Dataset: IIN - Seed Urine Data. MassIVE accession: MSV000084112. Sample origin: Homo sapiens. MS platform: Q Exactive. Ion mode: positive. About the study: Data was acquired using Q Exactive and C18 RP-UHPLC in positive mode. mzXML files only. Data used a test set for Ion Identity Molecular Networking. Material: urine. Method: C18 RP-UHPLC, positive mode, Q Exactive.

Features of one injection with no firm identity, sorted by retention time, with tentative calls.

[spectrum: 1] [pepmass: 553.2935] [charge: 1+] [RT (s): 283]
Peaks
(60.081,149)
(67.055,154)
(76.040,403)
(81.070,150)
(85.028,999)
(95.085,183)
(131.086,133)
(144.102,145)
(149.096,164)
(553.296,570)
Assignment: Best ion formula, uncertain: C28H45N2O7S+. Another ion of the same compound would help confirm this.

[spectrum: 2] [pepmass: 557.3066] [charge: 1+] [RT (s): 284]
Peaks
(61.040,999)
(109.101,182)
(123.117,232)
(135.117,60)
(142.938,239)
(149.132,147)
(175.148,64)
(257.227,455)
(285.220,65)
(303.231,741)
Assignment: By mass alone: 149.132 C11H17+, 135.117 C10H15+, 123.117 C9H15+, 109.101 C8H13+. Ranked ion formulas (unconfirmed): C27H45N2O10+ 0.35. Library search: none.

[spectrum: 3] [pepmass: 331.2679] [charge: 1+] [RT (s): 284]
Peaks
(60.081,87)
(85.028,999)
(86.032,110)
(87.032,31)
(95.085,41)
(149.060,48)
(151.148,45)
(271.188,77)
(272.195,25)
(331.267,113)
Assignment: Best ion formula, uncertain: C18H36NO4+. What was isolated is the M+1 isotope of that ion.

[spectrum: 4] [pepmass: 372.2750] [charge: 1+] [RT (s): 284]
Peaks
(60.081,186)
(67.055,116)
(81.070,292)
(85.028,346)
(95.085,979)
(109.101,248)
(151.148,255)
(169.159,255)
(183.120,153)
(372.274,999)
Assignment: Fragment formulas: 95.085 C7H11+, 85.028 C4H5O2+, 81.070 C6H9+. Best ion formula, uncertain: C20H38NO5+.

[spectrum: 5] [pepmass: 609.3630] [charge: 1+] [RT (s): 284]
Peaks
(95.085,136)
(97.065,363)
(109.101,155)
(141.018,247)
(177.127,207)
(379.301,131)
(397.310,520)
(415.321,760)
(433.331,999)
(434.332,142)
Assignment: Neutral losses: C6H8O6 to 433.331. Peaks explained: 433.331 C27H45O4+, 415.321 C27H43O3+. Likely formula C33H52O10 ([M+H]+, ion C33H53O10+).

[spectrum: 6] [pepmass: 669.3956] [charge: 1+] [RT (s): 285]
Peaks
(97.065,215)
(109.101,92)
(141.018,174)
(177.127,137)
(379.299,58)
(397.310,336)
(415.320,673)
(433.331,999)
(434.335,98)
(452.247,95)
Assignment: By mass alone: 109.101 C8H13+, 97.065 C6H9O+. Ranked ion formulas (unconfirmed): C34H57N2O11+ 0.28. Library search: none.

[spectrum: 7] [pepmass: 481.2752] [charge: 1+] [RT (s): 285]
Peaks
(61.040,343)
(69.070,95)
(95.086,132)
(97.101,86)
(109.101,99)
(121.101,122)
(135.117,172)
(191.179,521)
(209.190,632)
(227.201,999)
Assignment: Best ion formula, uncertain: C21H41N2O10+. Another ion of the same compound would help confirm this.

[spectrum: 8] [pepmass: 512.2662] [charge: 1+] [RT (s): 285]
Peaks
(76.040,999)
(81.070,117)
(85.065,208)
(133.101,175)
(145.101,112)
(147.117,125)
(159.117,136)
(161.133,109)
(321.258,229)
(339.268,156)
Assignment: Peaks explained: 321.258 C24H33+, 76.040 C2H6NO2+. Likely formula C26H41NO7S ([M+H]+, ion C26H42NO7S+).
Ranked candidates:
27% CC(CCC(=O)NCC(=O)O)C1CCC2C3CC=C4CC(OS(=O)(=O)O)CCC4(C)C3CCC12C as [M+H]+
5% CC(CCC(=O)NCC(=O)O)C1CCC2C3C(O)CC4CC(OS(=O)(=O)O)CCC4(C)C3CCC12C as [M+H-H2O]+
68% something else
